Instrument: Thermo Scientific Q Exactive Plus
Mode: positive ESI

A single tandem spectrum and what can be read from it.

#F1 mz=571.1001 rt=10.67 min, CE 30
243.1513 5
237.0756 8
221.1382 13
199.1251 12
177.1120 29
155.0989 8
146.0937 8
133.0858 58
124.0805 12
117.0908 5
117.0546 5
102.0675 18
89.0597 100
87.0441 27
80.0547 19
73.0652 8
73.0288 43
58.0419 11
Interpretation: By mass alone: 133.0858 C6H13O3+, 89.0597 C4H9O2+, 87.0441 C4H7O2+, 73.0652 C4H9O+, 73.0288 C3H5O2+. Commonly read as 133.0858 (polyethylene glycol unit), 89.0597 (polyethylene glycol unit), though other structures fit. Tentative formulas, best first: C27H24O12P+ (90% of fragment height). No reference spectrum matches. The spectrum may be mixed.
